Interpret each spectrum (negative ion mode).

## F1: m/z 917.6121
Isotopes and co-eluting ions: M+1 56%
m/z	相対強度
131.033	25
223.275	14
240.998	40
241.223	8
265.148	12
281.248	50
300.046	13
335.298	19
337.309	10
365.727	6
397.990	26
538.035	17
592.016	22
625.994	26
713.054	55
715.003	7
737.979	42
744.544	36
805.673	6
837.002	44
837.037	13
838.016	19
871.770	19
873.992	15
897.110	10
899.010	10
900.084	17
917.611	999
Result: Best ion formula, uncertain: C49H90O13P-. Elutes at 14.2 min. Collision energy 20.

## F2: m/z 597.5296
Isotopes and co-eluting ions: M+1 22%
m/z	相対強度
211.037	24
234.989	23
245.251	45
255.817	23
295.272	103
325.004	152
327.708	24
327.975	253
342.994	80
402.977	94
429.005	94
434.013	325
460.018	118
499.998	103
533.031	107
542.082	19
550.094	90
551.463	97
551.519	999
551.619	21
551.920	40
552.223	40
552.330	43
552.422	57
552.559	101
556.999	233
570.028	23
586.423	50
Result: Best ion formula, uncertain: C36H70NO5-. What was isolated is the M+1 isotope of that ion. Elutes at 14.7 min. Collision energy 20.

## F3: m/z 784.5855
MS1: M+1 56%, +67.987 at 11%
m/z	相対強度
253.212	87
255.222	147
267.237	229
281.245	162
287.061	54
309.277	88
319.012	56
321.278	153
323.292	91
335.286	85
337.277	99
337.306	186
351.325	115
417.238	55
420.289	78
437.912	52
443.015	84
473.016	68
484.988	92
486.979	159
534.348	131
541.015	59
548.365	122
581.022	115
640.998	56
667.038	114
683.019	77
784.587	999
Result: Best ion formula, uncertain: C44H83NO8P-. This scan alone may not settle the call. Elutes at 14.6 min. Collision energy 20.

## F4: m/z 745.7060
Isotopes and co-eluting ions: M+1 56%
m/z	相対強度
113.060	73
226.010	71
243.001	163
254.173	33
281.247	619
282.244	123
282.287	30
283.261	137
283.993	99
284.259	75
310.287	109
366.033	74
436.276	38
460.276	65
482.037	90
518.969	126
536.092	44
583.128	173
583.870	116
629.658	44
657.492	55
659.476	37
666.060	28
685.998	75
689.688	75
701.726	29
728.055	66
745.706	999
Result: Tentative formulas, best first: C49H93O4- (score 0.39, explains 20%); C44H93N2O6- (score 0.11, explains 27%). Elutes at 14.8 min. Collision energy 20.

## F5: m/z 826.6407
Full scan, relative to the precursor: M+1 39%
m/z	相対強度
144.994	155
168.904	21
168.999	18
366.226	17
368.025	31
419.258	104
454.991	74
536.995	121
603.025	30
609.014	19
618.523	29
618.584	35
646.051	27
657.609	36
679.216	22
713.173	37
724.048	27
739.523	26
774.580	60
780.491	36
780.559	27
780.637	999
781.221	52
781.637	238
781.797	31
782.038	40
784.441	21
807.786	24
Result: Best ion formula, uncertain: C47H88NO10-. Elutes at 14.3 min. Collision energy 20.

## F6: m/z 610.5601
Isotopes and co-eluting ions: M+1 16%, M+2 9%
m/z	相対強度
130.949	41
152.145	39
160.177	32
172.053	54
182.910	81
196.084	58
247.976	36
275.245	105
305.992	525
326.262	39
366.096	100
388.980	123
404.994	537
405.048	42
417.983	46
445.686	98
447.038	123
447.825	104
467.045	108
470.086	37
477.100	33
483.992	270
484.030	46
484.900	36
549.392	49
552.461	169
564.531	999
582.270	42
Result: Best ion formula, uncertain: C37H73N2O4-. What was isolated is the M+1 isotope of that ion. Elutes at 14.2 min. Collision energy 20.

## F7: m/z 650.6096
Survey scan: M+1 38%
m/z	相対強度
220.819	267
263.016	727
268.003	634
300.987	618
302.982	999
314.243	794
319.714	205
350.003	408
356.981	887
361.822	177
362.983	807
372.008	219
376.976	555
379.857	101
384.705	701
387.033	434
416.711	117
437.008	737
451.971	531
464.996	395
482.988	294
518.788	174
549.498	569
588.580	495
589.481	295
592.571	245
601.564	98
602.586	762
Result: Best ion formula, uncertain: C41H80NO4-. Some main peaks are unassigned, so the spectrum may be mixed. Elutes at 15.2 min. Collision energy 40.

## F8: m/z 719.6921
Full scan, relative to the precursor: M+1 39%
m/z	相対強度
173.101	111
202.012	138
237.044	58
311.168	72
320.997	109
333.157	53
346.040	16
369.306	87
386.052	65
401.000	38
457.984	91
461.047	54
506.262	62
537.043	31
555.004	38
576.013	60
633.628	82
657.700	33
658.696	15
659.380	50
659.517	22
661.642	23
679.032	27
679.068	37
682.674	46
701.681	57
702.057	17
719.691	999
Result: Best ion formula, uncertain: C47H91O4-. Elutes at 15.2 min. Collision energy 20.

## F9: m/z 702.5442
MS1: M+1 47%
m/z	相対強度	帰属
136.889	91
166.020	51
231.034	142
253.215	53
255.206	84
255.233	999	C16H31O2-
281.248	71	C18H33O2-
282.247	142
283.263	374	C18H35O2-
284.271	97
311.294	73	C20H39O2-
360.988	87
418.275	43
422.992	64
437.020	105
446.297	90
447.001	50
453.011	116
464.315	95
465.723	76
494.968	42
524.477	62
526.959	35
620.557	37
643.000	55
643.050	51
685.054	48
702.542	923	C39H77NO7P- precursor
Result: Probably PE O-34:1, C39H78NO7P, as [M-H]-. Elutes at 14.6 min. Collision energy 20.

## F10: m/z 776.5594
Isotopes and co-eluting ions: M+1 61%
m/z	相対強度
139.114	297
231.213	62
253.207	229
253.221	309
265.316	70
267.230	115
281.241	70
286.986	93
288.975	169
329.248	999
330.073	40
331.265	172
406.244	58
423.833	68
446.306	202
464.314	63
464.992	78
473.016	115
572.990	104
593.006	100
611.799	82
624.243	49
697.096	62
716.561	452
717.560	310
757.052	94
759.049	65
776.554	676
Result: Best ion formula, uncertain: C45H79NO7P-. Elutes at 14.1 min. Collision energy 20.

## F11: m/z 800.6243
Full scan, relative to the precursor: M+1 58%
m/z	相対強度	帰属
119.035	52	C4H7O4-
186.806	97
391.215	25
452.013	15
482.873	15
513.901	55
554.492	33
562.547	22
587.006	39
591.004	65
592.562	83
592.805	21
593.021	20
593.989	14
607.025	49
616.561	54
677.043	77
697.004	58
700.114	24
700.142	15
721.621	29
753.350	60
754.619	999	C44H84NO8- loss of CH2O2
755.630	78
755.757	29
Result: Best ion formula, uncertain: C45H86NO10-. Elutes at 14.3 min. Collision energy 20.

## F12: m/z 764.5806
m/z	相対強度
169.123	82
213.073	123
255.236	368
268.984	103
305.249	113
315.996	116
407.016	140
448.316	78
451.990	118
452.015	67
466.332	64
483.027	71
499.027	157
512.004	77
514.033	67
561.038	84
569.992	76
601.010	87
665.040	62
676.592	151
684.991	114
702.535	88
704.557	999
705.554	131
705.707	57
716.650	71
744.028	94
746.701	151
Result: Best ion formula, uncertain: C41H83NO9P-. The spectrum may be mixed. Elutes at 15.1 min. Collision energy 20.

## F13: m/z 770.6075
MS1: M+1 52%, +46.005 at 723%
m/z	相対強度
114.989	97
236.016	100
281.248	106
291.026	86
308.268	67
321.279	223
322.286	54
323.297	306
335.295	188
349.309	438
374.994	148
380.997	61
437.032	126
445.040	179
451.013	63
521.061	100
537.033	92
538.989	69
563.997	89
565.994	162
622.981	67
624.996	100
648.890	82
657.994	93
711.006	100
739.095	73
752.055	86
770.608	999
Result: Probably PC O-36:2, C44H86NO7P, as [M-H]-. Elutes at 15.1 min. Collision energy 20.

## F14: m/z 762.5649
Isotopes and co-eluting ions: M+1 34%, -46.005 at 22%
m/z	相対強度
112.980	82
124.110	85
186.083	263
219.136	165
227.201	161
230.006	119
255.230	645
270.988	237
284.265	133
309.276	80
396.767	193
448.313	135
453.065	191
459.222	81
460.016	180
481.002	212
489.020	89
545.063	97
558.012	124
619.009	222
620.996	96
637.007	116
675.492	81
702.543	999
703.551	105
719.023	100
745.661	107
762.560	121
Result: Best ion formula, uncertain: C41H81NO9P-. Elutes at 14.6 min. Collision energy 20.

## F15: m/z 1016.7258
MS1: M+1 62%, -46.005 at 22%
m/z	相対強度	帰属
179.067	113
228.735	79
229.140	28
318.997	56
354.303	48
366.977	54	C10H7O15-
519.030	24
519.089	59
546.180	48
613.005	61
625.034	40
673.213	56
706.307	114
742.430	33
751.100	25
755.108	41
767.193	55
803.026	29
808.014	26
813.005	42
828.741	37
909.110	31
957.053	85
970.717	999	C54H100NO13- loss of CH2O2
971.718	159
972.236	40
979.012	62
979.069	44
Result: Best ion formula, uncertain: C55H102NO15-. Class: Sphingolipids. Elutes at 14.8 min. Collision energy 20.

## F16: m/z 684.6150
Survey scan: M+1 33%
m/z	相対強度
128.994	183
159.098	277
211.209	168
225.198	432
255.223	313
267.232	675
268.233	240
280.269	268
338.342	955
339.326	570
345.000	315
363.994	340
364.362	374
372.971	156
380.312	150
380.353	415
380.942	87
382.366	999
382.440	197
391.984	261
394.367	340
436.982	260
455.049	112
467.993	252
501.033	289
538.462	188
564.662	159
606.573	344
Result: Ion formula C41H82NO6-; adduct and structure open. Elutes at 15.0 min. Collision energy 40.

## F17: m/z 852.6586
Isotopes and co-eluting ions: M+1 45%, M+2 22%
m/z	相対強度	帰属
131.033	99
160.816	16
228.102	19
293.005	60
363.329	33
438.982	85
631.876	27
644.601	39
645.026	19
661.572	33
669.071	45
707.049	46
751.520	38
773.583	29
802.774	15
806.031	25
806.650	999	C48H88NO8- loss of CH2O2
806.760	46
807.012	29
807.650	180
807.727	17
807.877	13
808.132	14
808.191	21
808.844	14
809.398	18
833.022	83
833.574	133
Result: Best ion formula, uncertain: C49H90NO10-. Elutes at 14.3 min. Collision energy 20.

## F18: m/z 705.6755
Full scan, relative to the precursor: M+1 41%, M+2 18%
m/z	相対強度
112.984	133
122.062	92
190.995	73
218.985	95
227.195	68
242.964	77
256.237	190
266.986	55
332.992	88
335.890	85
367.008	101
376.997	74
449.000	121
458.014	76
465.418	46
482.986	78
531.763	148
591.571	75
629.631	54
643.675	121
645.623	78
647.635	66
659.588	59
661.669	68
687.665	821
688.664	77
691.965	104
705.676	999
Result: Tentative formulas, best first: C46H89O4- (score 0.90, explains 22%). Top candidate: [M-H]- of C46H90O4. Under C46H89O4-: assigned ions: 687.665 C46H87O3-, 643.675 C45H87O-, 591.571 C39H75O3-. Elutes at 14.9 min. Collision energy 40.

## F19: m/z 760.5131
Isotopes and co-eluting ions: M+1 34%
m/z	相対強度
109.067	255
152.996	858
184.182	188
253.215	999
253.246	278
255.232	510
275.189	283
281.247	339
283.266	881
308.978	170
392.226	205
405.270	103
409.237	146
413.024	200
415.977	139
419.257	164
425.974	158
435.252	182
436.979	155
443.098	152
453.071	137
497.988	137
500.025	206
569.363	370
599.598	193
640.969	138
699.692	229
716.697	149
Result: Ion formula C40H75NO10P-; adduct and structure open. Elutes at 14.5 min. Collision energy 40.

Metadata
Acquired on: Agilent 6560 Ion Mobility
Sample: method: negative mode, DDA, reversed phase lipidomics; run type: pooled QC; material: Kidney; chromatography: Reversed phase; Thermo Hypersil GOLD aQ (100 x 2.1mm,1.9um)
Study: Hypertonic stress promotes intracellular lipid accumulation via glutamine anaplerosis
